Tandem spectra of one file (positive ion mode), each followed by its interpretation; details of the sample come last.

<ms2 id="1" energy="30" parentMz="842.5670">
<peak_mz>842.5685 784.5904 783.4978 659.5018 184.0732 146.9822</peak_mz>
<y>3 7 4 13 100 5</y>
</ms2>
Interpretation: Ion formula probably C47H82NNaO8P+. Likely class: Glycerophospholipids. The spectrum may be mixed. RT = 11.3 min.
Peaks: 146.9822 = C2H5NaO4P+; 659.5018 = C44H67O4+; 842.5685 = C47H82NNaO8P+ precursor

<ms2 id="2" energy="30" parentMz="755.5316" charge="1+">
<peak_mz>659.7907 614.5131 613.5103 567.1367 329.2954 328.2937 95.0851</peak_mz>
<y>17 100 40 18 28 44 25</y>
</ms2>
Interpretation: Precursor loses C2H8NO4P to 614.5131. Small ions: 95.0851 C7H11+. RT = 11.3 min

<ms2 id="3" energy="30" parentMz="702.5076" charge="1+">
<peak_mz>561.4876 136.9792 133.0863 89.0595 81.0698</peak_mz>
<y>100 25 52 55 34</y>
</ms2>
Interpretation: Ion formula probably C38H73NO8P+. This scan alone may not settle the call. RT = 11.3 min.
Peaks: 81.0698 = C6H9+; 561.4876 = C36H65O4+

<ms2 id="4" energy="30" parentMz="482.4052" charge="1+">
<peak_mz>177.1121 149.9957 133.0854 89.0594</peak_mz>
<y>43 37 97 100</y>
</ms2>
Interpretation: Likely formula C25H52O7 ([M+NH4]+, ion C25H56NO7+). Likely class: Organooxygen compounds. This scan alone may not settle the call. RT = 11.3 min.
Structure candidates for C25H52O7 [M+NH4]+, most likely first: 30% CCCCCCCCCCCCCOCCOCCOCCOCCOCCOCCO; 4% CCCCCCCCCCCC(C)OCCOCCOCCOCCOCCOCCO (in silico); 3% CC(C)CCCCCCCCCCOCCOCCOCCOCCOCCOCCO; 63% other

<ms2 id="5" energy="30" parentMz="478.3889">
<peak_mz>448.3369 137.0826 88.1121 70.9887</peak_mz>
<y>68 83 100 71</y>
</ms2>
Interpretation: Ion formula probably C29H52NO4+. Likely class: Steroids and steroid derivatives. The spectrum may be mixed. RT = 11.3 min.
Peaks: 88.1121 = C5H14N+; 137.0826 = C8H11NO+•

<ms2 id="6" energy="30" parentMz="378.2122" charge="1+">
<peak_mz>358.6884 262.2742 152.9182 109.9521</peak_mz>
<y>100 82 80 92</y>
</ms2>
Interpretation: Ion formula probably C17H32NO8+. This scan alone may not settle the call. Much of the strong signal is not assigned to this ion. RT = 11.3 min

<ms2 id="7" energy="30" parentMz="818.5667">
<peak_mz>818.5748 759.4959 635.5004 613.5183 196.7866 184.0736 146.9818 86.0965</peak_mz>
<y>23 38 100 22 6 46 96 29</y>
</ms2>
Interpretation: Ion formula probably C45H82NNaO8P+. Likely class: Glycerophospholipids. RT = 11.3 min.
Peaks: 86.0965 = C5H12N+; 146.9818 = C2H5NaO4P+; 613.5183 = C40H69O4+; 818.5748 = C45H82NNaO8P+ precursor

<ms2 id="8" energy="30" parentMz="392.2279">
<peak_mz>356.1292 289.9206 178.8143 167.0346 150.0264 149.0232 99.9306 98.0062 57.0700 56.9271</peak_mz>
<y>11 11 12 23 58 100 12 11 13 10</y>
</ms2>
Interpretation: Ion formula probably C18H34NO8+. The call may need more than this one scan. The spectrum may be mixed. RT = 11.3 min

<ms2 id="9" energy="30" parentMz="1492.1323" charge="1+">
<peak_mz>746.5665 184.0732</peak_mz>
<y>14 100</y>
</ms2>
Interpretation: Likely the lipid PC 33:1 (C41H80NO8P, [2M+H]+). Another ion of the same compound would help confirm this. RT = 11.3 min.
Peaks: 184.0732 = C5H15NO4P+

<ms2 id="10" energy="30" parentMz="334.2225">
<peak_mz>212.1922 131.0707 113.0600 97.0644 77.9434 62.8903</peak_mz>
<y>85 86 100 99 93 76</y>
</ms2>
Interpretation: Ion formula probably C16H32NO6+. This scan alone may not settle the call. The spectrum may be mixed. RT = 11.3 min.
Peaks: 97.0644 = C6H9O+; 113.0600 = C6H9O2+; 131.0707 = C6H11O3+

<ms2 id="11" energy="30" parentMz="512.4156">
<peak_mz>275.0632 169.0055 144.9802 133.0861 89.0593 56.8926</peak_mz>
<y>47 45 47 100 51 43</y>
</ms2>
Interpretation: Ion formula probably C26H58NO8+. RT = 11.3 min

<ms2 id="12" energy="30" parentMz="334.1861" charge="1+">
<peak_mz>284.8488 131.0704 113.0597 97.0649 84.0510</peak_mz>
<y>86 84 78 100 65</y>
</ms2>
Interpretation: Ion formula probably C15H28NO7+. This scan alone may not settle the call. RT = 11.4 min.
Peaks: 97.0649 = C6H9O+; 113.0597 = C6H9O2+; 131.0704 = C6H11O3+

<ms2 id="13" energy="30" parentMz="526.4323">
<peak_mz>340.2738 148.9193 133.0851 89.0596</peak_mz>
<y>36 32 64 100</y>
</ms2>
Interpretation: Likely formula C27H56O8 ([M+NH4]+, ion C27H60NO8+). This scan alone may not settle the call. RT = 11.4 min.
Structure candidates for C27H56O8 [M+NH4]+, most likely first: 21% CCCCCCCCCCCCCOCCOCCOCCOCCOCCOCCOCCO; 5% CCCCCCCCCCCC(C)OCCOCCOCCOCCOCCOCCOCCO (in silico); 74% other

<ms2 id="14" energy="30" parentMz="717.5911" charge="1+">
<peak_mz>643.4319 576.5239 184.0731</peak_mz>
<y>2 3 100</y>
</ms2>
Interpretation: Likely the lipid SM 35:1;O2 (C40H81N2O6P, [M+H]+). RT = 11.4 min.
Peaks: 184.0731 = C5H15NO4P+

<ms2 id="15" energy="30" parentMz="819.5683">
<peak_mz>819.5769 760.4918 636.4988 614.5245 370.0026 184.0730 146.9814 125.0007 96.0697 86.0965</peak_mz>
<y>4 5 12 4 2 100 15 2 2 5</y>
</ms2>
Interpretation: Ion formula probably C45H82NNaO8P+. What was isolated is the M+1 isotope of that ion. RT = 11.4 min

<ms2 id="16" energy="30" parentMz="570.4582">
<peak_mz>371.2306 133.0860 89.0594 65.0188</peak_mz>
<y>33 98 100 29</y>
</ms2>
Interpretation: Likely formula C29H60O9 ([M+NH4]+, ion C29H64NO9+). Likely class: Organooxygen compounds. This scan alone may not settle the call. RT = 11.4 min.
Structure candidates for C29H60O9 [M+NH4]+, most likely first: 29% CCCCCCCCCCCCCOCCOCCOCCOCCOCCOCCOCCOCCO; 4% CC(C)CCCCCCCCCCOCCOCCOCCOCCOCCOCCOCCOCCO; 3% CCCCCCCCCCCCOCC(C)OCCOCCOCCOCCOCCOCCOCCO; 64% other
Peaks: 89.0594 = C4H9O2+; 133.0860 = C6H13O3+

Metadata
Instrument: Thermo Orbitrap ID-X Tribrid
Method: positive mode lipidomics, C18
Run type: pooled QC
Sample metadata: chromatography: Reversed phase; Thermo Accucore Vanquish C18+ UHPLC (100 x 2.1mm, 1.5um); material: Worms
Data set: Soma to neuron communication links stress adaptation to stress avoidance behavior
